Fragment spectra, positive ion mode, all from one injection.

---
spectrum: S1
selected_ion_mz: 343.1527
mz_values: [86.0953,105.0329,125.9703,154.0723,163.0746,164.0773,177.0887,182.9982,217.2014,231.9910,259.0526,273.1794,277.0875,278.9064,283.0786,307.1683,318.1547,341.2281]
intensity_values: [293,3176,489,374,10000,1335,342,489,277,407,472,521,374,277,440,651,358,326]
assignment: [null,"C7H5O+",null,null,"C10H11O2+ loss of C10H12O3",null,null,null,null,null,null,null,null,null,null,null,null,null]
Annotation: [M+H]+ of C20H22O5; probably Di(propylene glycol) dibenzoate, CC(COCC(C)OC(=O)c1ccccc1)OC(=O)c1ccccc1 or a near isomer. Class: Benzene and substituted derivatives. A better scan would help confirm this. It comes off at 1.7 min.
Candidates for C20H22O5 [M+H]+, with the chance of each: 35% Di(propylene glycol) dibenzoate, CC(COCC(C)OC(=O)c1ccccc1)OC(=O)c1ccccc1; 8% 2-(2-benzoyloxypropoxy)propyl benzoate, CC(COC(=O)c1ccccc1)OCC(C)OC(=O)c1ccccc1; 7% 3-(3-benzoyloxypropoxy)propyl benzoate, O=C(OCCCOCCCOC(=O)c1ccccc1)c1ccccc1; 6% 2-(1-benzoyloxypropan-2-yloxy)propyl benzoate, CC(COC(=O)c1ccccc1)OC(C)COC(=O)c1ccccc1; 44% something else

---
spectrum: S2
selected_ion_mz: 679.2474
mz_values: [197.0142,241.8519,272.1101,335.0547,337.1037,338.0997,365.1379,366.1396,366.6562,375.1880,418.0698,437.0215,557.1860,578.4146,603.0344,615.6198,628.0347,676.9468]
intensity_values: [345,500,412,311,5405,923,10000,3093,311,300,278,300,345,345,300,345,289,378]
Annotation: Tentative composition C35H35N8O5S+. A better scan would help confirm this. It comes off at 1.7 min.
Candidates for C35H34N8O5S [M+H]+, with the chance of each: 13% [C-]#[N+]C(=Cc1cc2c(s1)-c1ccc(N(C)CCOC(=O)NCc3ccc(COc4nc(N)nc5nc[nH]c45)cc3)cc1C2(C)C)C(=O)OC; 8% COC(=O)C(C#N)=Cc1cc2c(s1)-c1ccc(N(C)CCOC(=O)NCc3ccc(COc4nc(N)nc5nc[nH]c45)cc3)cc1C2(C)C; 79% something else

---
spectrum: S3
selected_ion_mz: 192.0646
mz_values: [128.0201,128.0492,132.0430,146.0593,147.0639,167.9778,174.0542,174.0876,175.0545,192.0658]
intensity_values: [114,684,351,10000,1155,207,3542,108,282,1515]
assignment: [null,"C9H6N+ loss of CH2O2 + H2O",null,"C9H8NO+ loss of CH2O2",null,null,"C10H8NO2+ loss of H2O",null,null,"precursor"]
Annotation: Likely (2-oxo-2,3-dihydro-1H-indol-3-yl)acetic acid, O=C(O)CC1C(O)=Nc2ccccc21 (C10H9NO3, [M+H]+). It comes off at 2.1 min.
Candidates for C10H9NO3 [M+H]+, with the chance of each: 78% (2-oxo-2,3-dihydro-1H-indol-3-yl)acetic acid, O=C(O)CC1C(O)=Nc2ccccc21; 3% 4-hydroxy-1,2-dihydroquinoline-2-carboxylic acid, O=C(O)C1C=C(O)c2ccccc2N1; 19% something else

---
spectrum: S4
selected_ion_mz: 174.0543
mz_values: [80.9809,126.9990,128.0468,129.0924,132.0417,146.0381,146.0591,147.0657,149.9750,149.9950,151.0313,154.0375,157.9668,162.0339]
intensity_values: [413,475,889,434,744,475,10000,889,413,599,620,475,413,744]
assignment: [null,null,null,null,null,null,"C9H8NO+ loss of CO",null,null,null,null,null,null,null]
Annotation: The ion is C10H8NO2+. A better scan would help confirm this. It comes off at 2.1 min.
Candidates, with the chance of each: 21% (2-oxo-2,3-dihydro-1H-indol-3-yl)acetic acid, O=C(O)CC1C(O)=Nc2ccccc21 as [M+H-H2O]+; 3% N-Phenylmaleimide, O=C1C=CC(=O)N1c1ccccc1 as [M+H]+; 76% something else

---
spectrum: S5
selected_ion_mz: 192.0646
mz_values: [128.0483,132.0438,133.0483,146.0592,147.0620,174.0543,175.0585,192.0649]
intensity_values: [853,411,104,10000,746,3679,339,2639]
assignment: ["C9H6N+ loss of CH2O2 + H2O","C8H6NO+ (piece *C1C(O)=Nc2ccccc21)",null,"C9H8NO+ loss of CH2O2",null,"C10H8NO2+ loss of H2O",null,"precursor"]
Annotation: Likely (2-oxo-2,3-dihydro-1H-indol-3-yl)acetic acid, O=C(O)CC1C(O)=Nc2ccccc21 (C10H9NO3, [M+H]+). Class: Indoles and derivatives. It comes off at 2.1 min.
Candidates for C10H9NO3 [M+H]+, with the chance of each: 78% (2-oxo-2,3-dihydro-1H-indol-3-yl)acetic acid, O=C(O)CC1C(O)=Nc2ccccc21; 3% 4-hydroxy-1,2-dihydroquinoline-2-carboxylic acid, O=C(O)C1C=C(O)c2ccccc2N1; 19% something else

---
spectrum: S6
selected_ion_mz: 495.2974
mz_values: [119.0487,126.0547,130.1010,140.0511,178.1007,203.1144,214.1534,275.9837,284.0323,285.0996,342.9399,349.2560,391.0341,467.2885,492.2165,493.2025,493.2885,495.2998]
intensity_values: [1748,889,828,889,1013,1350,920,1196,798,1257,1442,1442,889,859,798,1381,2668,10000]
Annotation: The ion is C28H39N4O4+. A better scan would help confirm this. It comes off at 2.3 min.

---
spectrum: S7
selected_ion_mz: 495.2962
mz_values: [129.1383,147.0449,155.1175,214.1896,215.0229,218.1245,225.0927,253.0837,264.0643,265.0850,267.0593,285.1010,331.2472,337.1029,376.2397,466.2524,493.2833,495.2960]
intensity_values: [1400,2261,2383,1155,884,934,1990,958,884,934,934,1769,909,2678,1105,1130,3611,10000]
assignment: ["C7H17N2+","C9H7O2+","C8H15N2O+","C11H24N3O+",null,null,null,null,"C16H10NO3+","C17H13O3+",null,"C16H15NO4+•","C19H31N4O+ loss of C9H8O3","C18H15N3O4+•","C24H30N3O+ loss of C4H9NO3",null,null,"precursor"]
Annotation: Ion C28H39N4O4+, likely [M+H]+ of C28H38N4O4; structure open. A better scan would help confirm this. It comes off at 2.3 min.

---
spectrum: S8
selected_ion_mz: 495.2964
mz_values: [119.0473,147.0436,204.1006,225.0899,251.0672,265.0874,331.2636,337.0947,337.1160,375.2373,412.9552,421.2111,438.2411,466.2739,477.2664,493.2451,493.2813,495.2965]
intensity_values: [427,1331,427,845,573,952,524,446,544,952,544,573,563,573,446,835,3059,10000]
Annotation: The ion is C28H39N4O4+. A better scan would help confirm this. It comes off at 2.3 min.

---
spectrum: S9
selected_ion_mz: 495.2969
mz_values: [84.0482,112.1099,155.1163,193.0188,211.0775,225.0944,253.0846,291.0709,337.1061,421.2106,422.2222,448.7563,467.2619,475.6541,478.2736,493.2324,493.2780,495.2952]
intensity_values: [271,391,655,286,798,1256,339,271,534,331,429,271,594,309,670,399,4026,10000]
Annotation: Tentative composition C28H39N4O4+. A better scan would help confirm this. It comes off at 2.3 min.

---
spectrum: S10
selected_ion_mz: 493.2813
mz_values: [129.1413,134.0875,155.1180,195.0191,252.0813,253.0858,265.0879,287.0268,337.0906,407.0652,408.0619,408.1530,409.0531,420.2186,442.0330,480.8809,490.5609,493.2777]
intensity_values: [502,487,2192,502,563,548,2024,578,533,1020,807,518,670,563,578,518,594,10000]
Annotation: The ion is C28H37N4O4+. A better scan would help confirm this. It comes off at 2.4 min.

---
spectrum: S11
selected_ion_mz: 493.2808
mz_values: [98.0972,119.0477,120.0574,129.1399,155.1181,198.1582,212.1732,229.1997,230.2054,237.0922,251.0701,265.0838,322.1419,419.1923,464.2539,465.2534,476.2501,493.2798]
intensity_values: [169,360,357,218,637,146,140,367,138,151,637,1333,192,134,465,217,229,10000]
assignment: ["C6H12N+",null,"C8H8O+•",null,"C8H15N2O+",null,null,null,null,"C16H13O2+","C16H11O3+",null,null,null,"C27H34N3O4+ loss of CH3N",null,"C28H34N3O4+ loss of NH3","precursor"]
Annotation: [M+H]+ of C28H36N4O4; a weak lead is O=C1CC2NCCCNCCCCN(CCCN1)C(=O)C1c3c(cccc32)OC1c1ccc(O)cc1 or something close to it. It comes off at 2.4 min.
Candidates for C28H36N4O4 [M+H]+, with the chance of each: 27% O=C1C2c3cc(ccc3OC2c2ccc(O)cc2)C2CC(O)=NCCCN1CCCCNCCCN2; 15% O=C1CC2NCCCNCCCCN(CCCN1)C(=O)C=Cc1ccc(O)c(c1)Oc1ccc2cc1; 14% O=C1CC2NCCCNCCCCN(CCCN1)C(=O)C1c3c(cccc32)OC1c1ccc(O)cc1; 44% something else

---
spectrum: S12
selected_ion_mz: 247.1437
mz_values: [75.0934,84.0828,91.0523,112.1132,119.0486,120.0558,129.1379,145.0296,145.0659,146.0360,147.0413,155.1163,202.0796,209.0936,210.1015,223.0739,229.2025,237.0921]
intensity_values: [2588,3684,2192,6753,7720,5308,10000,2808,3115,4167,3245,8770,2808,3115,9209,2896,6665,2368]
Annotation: No annotation. It comes off at 2.4 min.

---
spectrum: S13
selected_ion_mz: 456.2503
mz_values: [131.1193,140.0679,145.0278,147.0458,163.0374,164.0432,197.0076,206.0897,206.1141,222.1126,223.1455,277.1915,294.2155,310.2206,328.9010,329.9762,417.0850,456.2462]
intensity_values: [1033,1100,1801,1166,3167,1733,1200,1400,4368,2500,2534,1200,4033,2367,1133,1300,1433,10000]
assignment: [null,null,"C9H5O2+",null,"C7H5N3O2+•",null,null,null,"C7H16N3O4+","C12H16NO3+",null,"C16H25N2O2+ loss of C9H9NO3","C16H28N3O2+ loss of C9H6O3",null,null,null,null,"precursor"]
Annotation: Ion C25H34N3O5+, likely [M+H]+ of C25H33N3O5; structure open. A better scan would help confirm this. It comes off at 2.5 min.

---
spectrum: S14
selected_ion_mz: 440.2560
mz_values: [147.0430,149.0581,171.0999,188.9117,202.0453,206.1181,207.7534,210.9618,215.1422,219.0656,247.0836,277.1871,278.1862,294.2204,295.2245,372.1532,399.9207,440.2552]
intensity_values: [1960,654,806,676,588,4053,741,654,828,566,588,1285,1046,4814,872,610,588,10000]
assignment: ["C9H7O2+","C7H7N3O+•",null,null,null,"C12H16NO2+",null,null,"C15H19O+","C12H11O4+","C13H13NO4+•",null,"C15H24N3O2+ loss of C10H10O2","C21H28N+ loss of C4H6N2O4",null,null,null,"precursor"]
Annotation: Ion C25H34N3O4+, likely [M+H]+ of C25H33N3O4; structure open. It comes off at 2.5 min.
Candidates for C25H33N3O4 [M+H]+, with the chance of each: 18% O=C(C=Cc1ccc(O)cc1)NCCCCNCCCNC(=O)CCc1ccc(O)cc1 (in silico); 82% something else

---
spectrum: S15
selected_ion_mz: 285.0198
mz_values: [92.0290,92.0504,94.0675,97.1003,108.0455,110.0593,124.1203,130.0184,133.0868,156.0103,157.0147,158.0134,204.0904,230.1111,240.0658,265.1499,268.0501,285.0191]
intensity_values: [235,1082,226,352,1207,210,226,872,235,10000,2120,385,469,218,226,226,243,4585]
assignment: [null,"C6H6N+ (piece *c1ccc(N)cc1)",null,null,null,null,null,null,null,"C6H6NO2S+ (piece *S(=O)(=O)c1ccc(N)cc1)",null,null,null,null,null,null,null,"precursor"]
Annotation: Likely Sulfachloropyridazine, Nc1ccc(S(=O)(=O)Nc2ccc(Cl)nn2)cc1 (C10H9ClN4O2S, [M+H]+). Class: Benzene and substituted derivatives. It comes off at 2.5 min.
Candidates for C10H9ClN4O2S [M+H]+, with the chance of each: 88% Sulfachloropyridazine, Nc1ccc(S(=O)(=O)Nc2ccc(Cl)nn2)cc1; 4% Sulfaclozine, Nc1ccc(S(=O)(=O)Nc2cncc(Cl)n2)cc1; 8% something else

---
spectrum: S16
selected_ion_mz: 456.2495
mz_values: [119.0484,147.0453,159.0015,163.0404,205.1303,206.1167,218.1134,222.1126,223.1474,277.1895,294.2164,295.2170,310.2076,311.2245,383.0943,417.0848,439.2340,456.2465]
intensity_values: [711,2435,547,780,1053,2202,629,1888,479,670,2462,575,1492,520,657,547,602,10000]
assignment: ["C8H7O+",null,null,null,null,"C12H16NO2+","C8H16N3O4+","C12H16NO3+","C17H19+","C16H25N2O2+ loss of C9H9NO3","C16H28N3O2+ loss of C9H6O3",null,null,"C21H29NO+•",null,null,null,"precursor"]
Annotation: Ion C25H34N3O5+, likely [M+H]+ of C25H33N3O5; structure open. It comes off at 2.5 min.

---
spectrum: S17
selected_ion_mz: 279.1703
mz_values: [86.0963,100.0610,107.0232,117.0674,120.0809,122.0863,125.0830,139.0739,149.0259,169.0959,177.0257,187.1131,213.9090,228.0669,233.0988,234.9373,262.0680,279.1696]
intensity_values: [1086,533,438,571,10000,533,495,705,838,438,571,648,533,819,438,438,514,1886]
assignment: ["C5H12N+ loss of C10H11NO3",null,"C5H3N2O+ loss of C10H20O2",null,"C8H10N+ loss of C7H13NO3",null,null,"C8H11O2+ loss of C7H12N2O",null,"C8H13N2O2+ loss of C7H10O",null,null,null,null,null,null,null,"precursor"]
Annotation: Ion C15H23N2O3+, likely [M+H]+ of C15H22N2O3; structure open. Class: Carboxylic acids and derivatives. It comes off at 2.5 min.

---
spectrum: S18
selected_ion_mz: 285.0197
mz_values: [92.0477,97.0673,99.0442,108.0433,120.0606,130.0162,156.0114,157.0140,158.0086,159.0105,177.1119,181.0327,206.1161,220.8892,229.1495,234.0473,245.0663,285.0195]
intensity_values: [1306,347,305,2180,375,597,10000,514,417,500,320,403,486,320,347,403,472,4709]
assignment: [null,null,null,"C6H6NO+ loss of C4H4ClN3OS",null,"C4H5ClN3+ loss of C6H5NO2S","C6H6NO2S+ loss of C4H4ClN3",null,null,null,null,null,null,null,null,null,null,"precursor"]
Annotation: [M+H]+ of C10H9ClN4O2S; best candidate, uncertain: Sulfachloropyridazine, Nc1ccc(S(=O)(=O)Nc2ccc(Cl)nn2)cc1. A better scan would help confirm this. It comes off at 2.5 min.
Candidates for C10H9ClN4O2S [M+H]+, with the chance of each: 52% Sulfachloropyridazine, Nc1ccc(S(=O)(=O)Nc2ccc(Cl)nn2)cc1; 34% Sulfaclozine, Nc1ccc(S(=O)(=O)Nc2cncc(Cl)n2)cc1; 3% sulfachlorpyrazine, Nc1ccc(S(=O)(=O)Nc2cnc(Cl)cn2)cc1; 11% something else

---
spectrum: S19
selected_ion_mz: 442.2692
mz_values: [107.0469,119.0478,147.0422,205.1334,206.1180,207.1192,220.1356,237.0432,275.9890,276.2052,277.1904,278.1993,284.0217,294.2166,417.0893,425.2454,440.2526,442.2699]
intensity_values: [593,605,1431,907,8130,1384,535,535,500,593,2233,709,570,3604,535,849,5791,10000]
assignment: [null,null,"C7H5N3O+•","C12H17N2O+","C12H16NO2+",null,null,null,null,"C16H26N3O+ loss of C9H10O3","C16H25N2O2+ loss of C9H11NO2",null,null,"C16H28N3O2+ loss of C9H8O2",null,"C25H33N2O4+ loss of NH3",null,"precursor"]
Annotation: Tentative composition C25H36N3O4+. A better scan would help confirm this. It comes off at 2.6 min.

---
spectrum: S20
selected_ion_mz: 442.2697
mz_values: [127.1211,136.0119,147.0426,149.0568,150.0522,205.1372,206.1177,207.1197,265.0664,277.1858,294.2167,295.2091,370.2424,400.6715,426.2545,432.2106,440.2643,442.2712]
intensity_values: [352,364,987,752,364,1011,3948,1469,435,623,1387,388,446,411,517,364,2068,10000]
assignment: [null,null,null,null,null,null,"C12H16NO2+",null,null,null,"C16H28N3O2+ loss of C9H8O2",null,null,null,null,null,null,"precursor"]
Annotation: Tentative composition C25H36N3O4+. A better scan would help confirm this. It comes off at 2.6 min.

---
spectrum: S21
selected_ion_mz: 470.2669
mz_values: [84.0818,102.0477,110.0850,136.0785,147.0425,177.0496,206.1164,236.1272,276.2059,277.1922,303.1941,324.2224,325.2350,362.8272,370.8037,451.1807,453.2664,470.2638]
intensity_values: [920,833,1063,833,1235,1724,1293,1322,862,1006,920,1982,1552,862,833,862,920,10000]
assignment: ["C5H10N+",null,null,null,"C7H5N3O+•","C5H9N2O5+","C12H16NO2+","C13H18NO3+","C16H26N3O+ loss of C10H10O4","C16H25N2O2+ loss of C10H11NO3","C19H27O3+ loss of C7H9N3O2",null,null,null,null,null,null,"precursor"]
Annotation: Ion C26H36N3O5+, likely [M+H]+ of C26H35N3O5; structure open. A better scan would help confirm this. It comes off at 2.6 min.

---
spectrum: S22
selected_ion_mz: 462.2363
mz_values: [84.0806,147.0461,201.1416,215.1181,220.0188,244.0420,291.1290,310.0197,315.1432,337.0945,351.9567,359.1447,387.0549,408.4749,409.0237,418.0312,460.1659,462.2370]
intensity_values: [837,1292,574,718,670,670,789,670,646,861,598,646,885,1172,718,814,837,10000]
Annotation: Tentative composition C25H33N3NaO4+. This ion alone may not settle the call. It comes off at 2.6 min.

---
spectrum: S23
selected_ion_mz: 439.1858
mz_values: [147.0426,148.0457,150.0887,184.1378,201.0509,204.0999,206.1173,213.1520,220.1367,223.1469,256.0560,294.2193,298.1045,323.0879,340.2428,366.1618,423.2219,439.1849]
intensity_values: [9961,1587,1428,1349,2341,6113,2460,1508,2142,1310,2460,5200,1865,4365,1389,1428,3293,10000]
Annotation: Tentative composition C24H27N2O6+. A better scan would help confirm this. It comes off at 2.7 min.

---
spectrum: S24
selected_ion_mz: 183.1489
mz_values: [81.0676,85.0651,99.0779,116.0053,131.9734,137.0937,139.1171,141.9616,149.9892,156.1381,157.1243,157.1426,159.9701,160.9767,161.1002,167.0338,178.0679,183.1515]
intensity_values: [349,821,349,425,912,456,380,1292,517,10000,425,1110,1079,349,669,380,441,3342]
assignment: [null,"C5H9O+ loss of C5H10N2",null,null,null,null,null,null,null,"C9H18NO+ loss of HCN",null,null,null,null,null,null,null,null]
Annotation: Ion C10H19N2O+, likely [M+H]+ of C10H18N2O; structure open. It comes off at 3.0 min.

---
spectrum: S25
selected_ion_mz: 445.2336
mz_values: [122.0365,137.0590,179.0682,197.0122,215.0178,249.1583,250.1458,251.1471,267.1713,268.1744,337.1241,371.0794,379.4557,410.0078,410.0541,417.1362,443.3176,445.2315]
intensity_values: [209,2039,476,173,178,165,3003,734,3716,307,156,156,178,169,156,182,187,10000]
assignment: [null,"C8H9O2+",null,null,null,"C14H21N2O2+ loss of C10H12O4","C17H18N2+•",null,"C14H23N2O3+ loss of C10H10O3",null,null,null,null,null,null,null,null,"precursor"]
Annotation: [M+H]+ of C24H32N2O6; best candidate, uncertain: JBIR-94, COc1cc(CCC(=O)NCCCCNC(=O)CCc2ccc(O)c(OC)c2)ccc1O. It comes off at 3.1 min.
Candidates for C24H32N2O6 [M+H]+, with the chance of each: 51% JBIR-94, COc1cc(CCC(=O)NCCCCNC(=O)CCc2ccc(O)c(OC)c2)ccc1O; 49% something else

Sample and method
Sample origin: Homo sapiens
Instrument: impact
Material: feces
Time: day 24
Clinical group: healthy
Method: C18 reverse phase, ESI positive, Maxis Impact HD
Extract: ethanol-water (9:1)
Project: Malawi Legume Study
Tags: Stool, metabolomics
